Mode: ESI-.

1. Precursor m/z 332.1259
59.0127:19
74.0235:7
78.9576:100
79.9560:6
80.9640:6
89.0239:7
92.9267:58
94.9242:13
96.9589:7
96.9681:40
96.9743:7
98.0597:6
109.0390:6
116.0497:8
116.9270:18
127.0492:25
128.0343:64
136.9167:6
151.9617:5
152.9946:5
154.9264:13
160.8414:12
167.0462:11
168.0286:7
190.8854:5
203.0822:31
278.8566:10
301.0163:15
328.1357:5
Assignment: Mass differences fit C5H7NO3 to 203.0822. By mass alone: 128.0343 C5H6NO3-, 116.0497 C8H6N-, 89.0239 C3H5O3-, 74.0235 C2H4NO2-, 59.0127 C2H3O2-. No formula scored well. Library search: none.

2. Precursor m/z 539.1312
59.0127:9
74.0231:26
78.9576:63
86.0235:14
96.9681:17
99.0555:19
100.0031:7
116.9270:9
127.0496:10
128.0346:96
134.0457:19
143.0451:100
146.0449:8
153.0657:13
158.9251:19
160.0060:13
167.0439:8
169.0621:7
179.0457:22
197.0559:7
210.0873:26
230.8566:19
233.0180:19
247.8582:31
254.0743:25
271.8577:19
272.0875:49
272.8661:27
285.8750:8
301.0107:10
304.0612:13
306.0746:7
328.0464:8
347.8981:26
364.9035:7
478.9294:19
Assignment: By mass alone: 153.0657 C7H9N2O2-, 146.0449 C5H8NO4-, 143.0451 C5H7N2O3-, 128.0346 C5H6NO3-, 127.0496 C5H7N2O2-, 100.0031 C3H2NO3-, 99.0555 C4H7N2O-, 86.0235 C3H4NO2-, 59.0127 C2H3O2-. No formula scored well. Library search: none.

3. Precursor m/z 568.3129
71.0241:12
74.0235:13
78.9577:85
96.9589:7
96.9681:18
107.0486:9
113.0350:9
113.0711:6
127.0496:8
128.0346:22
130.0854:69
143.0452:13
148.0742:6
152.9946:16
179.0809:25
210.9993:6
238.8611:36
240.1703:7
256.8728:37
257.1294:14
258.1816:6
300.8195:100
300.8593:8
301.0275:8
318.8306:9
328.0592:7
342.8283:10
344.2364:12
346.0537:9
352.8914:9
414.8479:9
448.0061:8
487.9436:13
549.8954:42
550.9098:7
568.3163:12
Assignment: By mass alone: 143.0452 C5H7N2O3-, 128.0346 C5H6NO3-, 127.0496 C5H7N2O2-, 113.0711 C5H9N2O-, 113.0350 C4H5N2O2-, 74.0235 C2H4NO2-, 71.0241 C2H3N2O-. No formula scored well. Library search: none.

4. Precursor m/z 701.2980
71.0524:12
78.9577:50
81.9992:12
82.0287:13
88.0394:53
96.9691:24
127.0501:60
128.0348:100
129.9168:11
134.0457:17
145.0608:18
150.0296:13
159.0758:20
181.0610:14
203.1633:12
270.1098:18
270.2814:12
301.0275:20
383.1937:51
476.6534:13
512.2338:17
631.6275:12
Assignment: By mass alone: 159.0758 C6H11N2O3-, 150.0296 C6H4N3O2-, 145.0608 C5H9N2O3-, 128.0348 C5H6NO3-, 127.0501 C5H7N2O2-, 88.0394 C3H6NO2-, 82.0287 C4H4NO-. No formula scored well. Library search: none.

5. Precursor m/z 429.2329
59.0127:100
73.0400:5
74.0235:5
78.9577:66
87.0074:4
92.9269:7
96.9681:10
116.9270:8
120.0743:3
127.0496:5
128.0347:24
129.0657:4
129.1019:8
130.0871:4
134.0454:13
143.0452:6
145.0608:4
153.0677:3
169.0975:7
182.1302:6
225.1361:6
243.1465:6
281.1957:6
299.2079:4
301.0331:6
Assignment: By mass alone: 143.0452 C5H7N2O3-, 128.0347 C5H6NO3-, 127.0496 C5H7N2O2-, 74.0235 C2H4NO2-, 59.0127 C2H3O2-. No formula scored well. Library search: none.

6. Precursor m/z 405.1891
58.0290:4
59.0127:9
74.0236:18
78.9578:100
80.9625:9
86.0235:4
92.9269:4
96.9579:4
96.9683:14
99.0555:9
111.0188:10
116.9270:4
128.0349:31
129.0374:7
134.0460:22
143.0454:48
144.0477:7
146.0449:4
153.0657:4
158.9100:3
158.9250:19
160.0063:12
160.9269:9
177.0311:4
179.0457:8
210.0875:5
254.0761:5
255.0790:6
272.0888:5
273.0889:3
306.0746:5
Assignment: By mass alone: 143.0454 C5H7N2O3-, 134.0460 C5H4N5-, 128.0349 C5H6NO3-, 111.0188 C4H3N2O2-, 99.0555 C4H7N2O-, 74.0236 C2H4NO2-, 59.0127 C2H3O2-. Possible markers: 134.0460 (deprotonated adenine), 74.0236 (glycinate). No formula scored well. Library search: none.

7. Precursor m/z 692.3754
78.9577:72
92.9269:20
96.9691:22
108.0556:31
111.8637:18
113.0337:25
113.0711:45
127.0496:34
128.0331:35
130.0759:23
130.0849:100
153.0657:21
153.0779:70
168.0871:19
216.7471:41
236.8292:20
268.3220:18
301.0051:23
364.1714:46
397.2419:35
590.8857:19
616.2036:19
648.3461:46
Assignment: By mass alone: 153.0657 C7H9N2O2-, 127.0496 C5H7N2O2-, 113.0711 C5H9N2O-, 108.0556 C5H6N3-. No formula scored well. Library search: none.

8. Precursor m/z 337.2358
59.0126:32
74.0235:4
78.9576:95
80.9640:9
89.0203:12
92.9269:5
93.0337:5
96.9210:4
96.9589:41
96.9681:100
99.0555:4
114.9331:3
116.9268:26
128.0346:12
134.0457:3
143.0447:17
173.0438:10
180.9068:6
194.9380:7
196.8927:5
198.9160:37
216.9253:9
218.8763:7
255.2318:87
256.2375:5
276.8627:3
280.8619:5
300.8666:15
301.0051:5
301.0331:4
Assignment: By mass alone: 128.0346 C5H6NO3-. No formula scored well. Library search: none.

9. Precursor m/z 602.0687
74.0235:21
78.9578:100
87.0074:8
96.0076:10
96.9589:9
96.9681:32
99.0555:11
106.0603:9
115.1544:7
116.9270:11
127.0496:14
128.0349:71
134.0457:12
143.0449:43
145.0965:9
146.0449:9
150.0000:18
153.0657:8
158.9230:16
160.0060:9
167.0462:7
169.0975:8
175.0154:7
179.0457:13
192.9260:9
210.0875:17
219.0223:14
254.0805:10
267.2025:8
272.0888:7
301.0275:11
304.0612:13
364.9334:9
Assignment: By mass alone: 153.0657 C7H9N2O2-, 146.0449 C5H8NO4-, 145.0965 C6H13N2O2-, 143.0449 C5H7N2O3-, 128.0349 C5H6NO3-, 127.0496 C5H7N2O2-, 99.0555 C4H7N2O-, 96.0076 C4H2NO2-, 87.0074 C3H3O3-, 74.0235 C2H4NO2-. Possible markers: 74.0235 (glycinate). No formula scored well. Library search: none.

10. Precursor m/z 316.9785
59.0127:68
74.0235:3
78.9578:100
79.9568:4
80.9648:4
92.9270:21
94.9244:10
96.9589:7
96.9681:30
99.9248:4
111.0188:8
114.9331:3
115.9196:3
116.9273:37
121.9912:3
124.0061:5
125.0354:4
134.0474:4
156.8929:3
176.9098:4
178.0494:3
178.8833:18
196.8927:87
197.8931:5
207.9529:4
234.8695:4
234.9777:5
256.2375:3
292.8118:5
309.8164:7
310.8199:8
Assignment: Reads as inorganic or metal-containing ion.

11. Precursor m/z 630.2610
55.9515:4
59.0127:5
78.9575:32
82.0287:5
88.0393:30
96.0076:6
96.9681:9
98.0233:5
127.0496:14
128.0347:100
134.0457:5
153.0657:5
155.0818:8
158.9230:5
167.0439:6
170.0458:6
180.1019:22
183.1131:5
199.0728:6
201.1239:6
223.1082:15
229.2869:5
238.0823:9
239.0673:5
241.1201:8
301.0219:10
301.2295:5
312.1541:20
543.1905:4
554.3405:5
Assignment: By mass alone: 155.0818 C7H11N2O2-, 153.0657 C7H9N2O2-, 128.0347 C5H6NO3-, 127.0496 C5H7N2O2-, 96.0076 C4H2NO2-, 88.0393 C3H6NO2-, 82.0287 C4H4NO-. No formula scored well. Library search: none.

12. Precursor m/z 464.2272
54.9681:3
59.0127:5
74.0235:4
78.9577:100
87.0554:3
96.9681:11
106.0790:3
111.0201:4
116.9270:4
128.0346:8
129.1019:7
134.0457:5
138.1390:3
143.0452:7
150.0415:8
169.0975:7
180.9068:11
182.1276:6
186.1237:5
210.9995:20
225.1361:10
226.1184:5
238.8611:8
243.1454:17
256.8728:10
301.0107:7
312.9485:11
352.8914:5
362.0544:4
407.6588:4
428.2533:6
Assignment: By mass alone: 143.0452 C5H7N2O3-, 128.0346 C5H6NO3-, 59.0127 C2H3O2-. No formula scored well. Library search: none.

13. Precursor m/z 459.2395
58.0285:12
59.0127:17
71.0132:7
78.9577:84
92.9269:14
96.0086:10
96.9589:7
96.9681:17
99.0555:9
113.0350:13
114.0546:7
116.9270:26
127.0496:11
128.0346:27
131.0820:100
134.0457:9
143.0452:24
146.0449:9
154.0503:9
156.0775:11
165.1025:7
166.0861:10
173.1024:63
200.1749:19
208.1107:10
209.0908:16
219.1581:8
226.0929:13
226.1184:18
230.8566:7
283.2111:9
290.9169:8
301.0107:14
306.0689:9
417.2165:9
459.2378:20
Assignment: By mass alone: 173.1024 C6H13N4O2-, 165.1025 C9H13N2O-, 154.0503 C7H8NO3-, 146.0449 C5H8NO4-, 143.0452 C5H7N2O3-, 131.0820 C5H11N2O2-, 128.0346 C5H6NO3-, 127.0496 C5H7N2O2-, 114.0546 C5H8NO2-, 113.0350 C4H5N2O2-, 99.0555 C4H7N2O-, 96.0086 C4H2NO2-, 71.0132 C3H3O2-, 59.0127 C2H3O2-. No formula scored well. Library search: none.

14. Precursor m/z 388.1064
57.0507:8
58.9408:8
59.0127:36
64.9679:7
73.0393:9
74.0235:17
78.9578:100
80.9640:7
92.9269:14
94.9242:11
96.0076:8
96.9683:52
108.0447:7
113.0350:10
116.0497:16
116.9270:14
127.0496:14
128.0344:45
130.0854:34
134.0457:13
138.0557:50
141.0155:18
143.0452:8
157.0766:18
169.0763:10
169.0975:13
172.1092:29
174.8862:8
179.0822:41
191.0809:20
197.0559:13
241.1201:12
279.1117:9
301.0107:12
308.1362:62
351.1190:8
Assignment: [M+Cl]- of C19H19N3O4; a weak lead is Cc1ncc(CO)c(C2NC(C(=O)O)Cc3c2[nH]c2ccccc32)c1O or something close to it. This ion alone may not settle the call.
Peak assignments: 59.0127: C2H3O2-; 73.0393: C2H5N2O-; 74.0235: C2H4NO2-; 78.9578: CClO2-; 96.0076: C4H2NO2-; 96.9683: CH2ClO3-; 108.0447: C6H6NO-; 113.0350: C4H5N2O2-; 116.0497: C8H6N-; 127.0496: C5H7N2O2-; 128.0344: C5H6NO3-; 130.0854: C6H12NO2-; 134.0457: C4H8NO4-; 138.0557: C7H8NO2-; 143.0452: C5H7N2O3-; 157.0766: C10H9N2-; 169.0763: C11H9N2-; 169.0975: C8H13N2O2-; 191.0809: C10H11N2O2-; 197.0559: C8H9N2O4-; 241.1201: C14H15N3O-•; 279.1117: C17H15N2O2-

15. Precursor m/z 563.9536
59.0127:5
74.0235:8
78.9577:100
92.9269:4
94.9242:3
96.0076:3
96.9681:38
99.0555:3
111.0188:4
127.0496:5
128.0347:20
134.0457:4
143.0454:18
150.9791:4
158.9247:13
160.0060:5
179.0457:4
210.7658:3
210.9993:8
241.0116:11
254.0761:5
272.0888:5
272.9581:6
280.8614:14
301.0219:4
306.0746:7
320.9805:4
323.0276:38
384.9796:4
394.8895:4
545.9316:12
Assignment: Reads as inorganic or metal-containing ion.

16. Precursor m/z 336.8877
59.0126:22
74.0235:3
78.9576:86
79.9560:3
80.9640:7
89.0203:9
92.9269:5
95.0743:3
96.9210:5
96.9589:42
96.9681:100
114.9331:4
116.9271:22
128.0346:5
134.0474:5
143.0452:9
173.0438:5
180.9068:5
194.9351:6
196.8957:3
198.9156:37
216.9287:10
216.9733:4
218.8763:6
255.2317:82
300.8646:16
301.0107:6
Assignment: Reads as inorganic or metal-containing ion.

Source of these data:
Species named by the depositors: Rattus norvegicus
Instrument: Thermo Q Exactive HF-X Orbitrap
Run details: method: negative ion mode, reversed phase HSS T3; chromatography: Reversed phase; ACQUITY UPLC HSS T3 (100 x 2.1mm,1.8um); material: Rat H9C2 cell line
Study: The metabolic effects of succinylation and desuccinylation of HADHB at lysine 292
